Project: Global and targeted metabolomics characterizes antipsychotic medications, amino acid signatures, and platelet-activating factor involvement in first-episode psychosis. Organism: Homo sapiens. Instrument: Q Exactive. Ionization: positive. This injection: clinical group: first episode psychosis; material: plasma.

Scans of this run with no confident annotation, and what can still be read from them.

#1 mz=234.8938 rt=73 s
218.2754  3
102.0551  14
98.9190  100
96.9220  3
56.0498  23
No annotation.

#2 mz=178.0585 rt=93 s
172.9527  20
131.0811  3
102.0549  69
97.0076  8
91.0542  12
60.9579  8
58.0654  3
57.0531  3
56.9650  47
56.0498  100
Likely 3-(1-Pyrazolyl)-alanine, NC(Cn1cccn1)C(=O)O (C6H9N3O2, [M+Na]+). Another ion of the same compound would help confirm this.
Assigned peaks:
  56.0498 C3H6N+
  102.0549 C4H8NO2+ (C2HN2Na lost)

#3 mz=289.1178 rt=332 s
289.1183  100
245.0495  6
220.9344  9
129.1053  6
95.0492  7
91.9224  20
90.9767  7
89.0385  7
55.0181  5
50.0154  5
Small ions: 95.0492 C6H7O+, 89.0385 C7H5+, 55.0181 C3H3O+.

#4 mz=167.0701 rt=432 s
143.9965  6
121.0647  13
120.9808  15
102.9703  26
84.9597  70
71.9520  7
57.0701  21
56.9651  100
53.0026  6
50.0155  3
Likely formula C9H10O3 ([M+H]+, ion C9H11O3+). Much of the strong signal is not assigned to this ion.

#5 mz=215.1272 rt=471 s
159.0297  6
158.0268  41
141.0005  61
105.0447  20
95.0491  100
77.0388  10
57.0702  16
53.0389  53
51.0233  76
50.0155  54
Likely formula C11H18O4 ([M+H]+, ion C11H19O4+).
Assigned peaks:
  50.0155 C4H2+•
  51.0233 C4H3+
  53.0389 C4H5+
  57.0702 C4H9+
  77.0388 C6H5+
  95.0491 C6H7O+

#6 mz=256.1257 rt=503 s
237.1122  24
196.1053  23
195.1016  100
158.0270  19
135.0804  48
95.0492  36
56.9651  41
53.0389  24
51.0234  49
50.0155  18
Likely formula C13H18O5 ([M+H]+, ion C13H19O5+). The selected precursor is its M+1 isotope peak.

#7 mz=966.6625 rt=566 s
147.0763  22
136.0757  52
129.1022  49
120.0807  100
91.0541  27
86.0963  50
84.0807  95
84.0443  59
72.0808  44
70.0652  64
Small ions: 147.0763 C5H11N2O3+, 136.0757 C8H10NO+, 129.1022 C6H13N2O+, 120.0807 C8H10N+, 91.0541 C7H7+, 86.0963 C5H12N+, 84.0807 C5H10N+, 84.0443 C4H6NO+, 72.0808 C4H10N+, 70.0652 C4H8N+. Commonly read as 136.0757 (tyrosine immonium), 120.0807 (phenylalanine immonium), 91.0541 (benzyl or tropylium), though other structures fit.

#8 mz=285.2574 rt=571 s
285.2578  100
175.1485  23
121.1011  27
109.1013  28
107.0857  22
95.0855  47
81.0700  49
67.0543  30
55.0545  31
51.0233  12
Composition C21H33+; not identified further. A better scan would help confirm this.
Assigned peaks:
  51.0233 C4H3+
  55.0545 C4H7+
  67.0543 C5H7+
  81.0700 C6H9+
  95.0855 C7H11+
  107.0857 C8H11+
  109.1013 C8H13+
  121.1011 C9H13+
  175.1485 C13H19+
  285.2578 C21H33+ precursor

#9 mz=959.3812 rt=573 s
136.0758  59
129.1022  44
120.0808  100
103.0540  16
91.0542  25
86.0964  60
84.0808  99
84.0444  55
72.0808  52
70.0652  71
Small ions: 136.0758 C8H10NO+, 129.1022 C6H13N2O+, 120.0808 C8H10N+, 103.0540 C8H7+, 91.0542 C7H7+, 86.0964 C5H12N+, 84.0808 C5H10N+, 84.0444 C4H6NO+, 72.0808 C4H10N+, 70.0652 C4H8N+. Commonly read as 136.0758 (tyrosine immonium), 120.0808 (phenylalanine immonium), 91.0542 (benzyl or tropylium), though other structures fit.

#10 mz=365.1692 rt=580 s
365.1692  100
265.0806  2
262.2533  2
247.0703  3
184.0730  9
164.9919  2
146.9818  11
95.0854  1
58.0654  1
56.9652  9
Small ions: 95.0854 C7H11+, 58.0654 C3H8N+.

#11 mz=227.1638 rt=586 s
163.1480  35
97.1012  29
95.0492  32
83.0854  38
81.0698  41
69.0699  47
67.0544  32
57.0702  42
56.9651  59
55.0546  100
Likely formula C13H22O3 ([M+H]+, ion C13H23O3+).
Assigned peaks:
  55.0546 C4H7+
  57.0702 C4H9+
  67.0544 C5H7+
  69.0699 C5H9+
  81.0698 C6H9+
  83.0854 C6H11+
  95.0492 C6H7O+
  97.1012 C7H13+
  163.1480 C12H19+ (CH2O2 + H2O lost)

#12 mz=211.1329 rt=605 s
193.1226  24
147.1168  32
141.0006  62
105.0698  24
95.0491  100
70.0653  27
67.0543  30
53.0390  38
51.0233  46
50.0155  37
Neutral losses: H2O to 193.1226, CH2O2 + H2O to 147.1168. Small ions: 147.1168 C11H15+, 105.0698 C8H9+, 95.0491 C6H7O+, 67.0543 C5H7+, 53.0390 C4H5+, 51.0233 C4H3+.

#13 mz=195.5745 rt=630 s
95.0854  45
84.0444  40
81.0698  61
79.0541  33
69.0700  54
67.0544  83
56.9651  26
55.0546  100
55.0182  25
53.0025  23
No annotation.

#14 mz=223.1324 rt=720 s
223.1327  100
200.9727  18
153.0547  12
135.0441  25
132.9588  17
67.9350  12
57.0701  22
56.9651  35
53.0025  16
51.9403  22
Likely formula C13H18O3 ([M+H]+, ion C13H19O3+). A better scan would help confirm this.
Assigned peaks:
  53.0025 C3HO+
  57.0701 C4H9+
  135.0441 C8H7O2+ (C5H12O lost)
  153.0547 C8H9O3+ (C5H10 lost)
  223.1327 C13H19O3+ precursor
Candidates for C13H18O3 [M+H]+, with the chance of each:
  2-hydroxy-3-methyl-5-(3-methylbutyl)benzoic acid, Cc1cc(CCC(C)C)cc(C(=O)O)c1O 0.09
  2-hydroxy-3,5-di(propan-2-yl)benzoic acid, CC(C)c1cc(C(=O)O)c(O)c(C(C)C)c1 0.03
  not listed 0.88

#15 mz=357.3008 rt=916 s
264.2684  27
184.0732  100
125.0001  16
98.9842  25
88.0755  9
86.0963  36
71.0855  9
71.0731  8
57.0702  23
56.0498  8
Small ions: 88.0755 C4H10NO+, 86.0963 C5H12N+, 71.0855 C5H11+, 57.0702 C4H9+, 56.0498 C3H6N+.
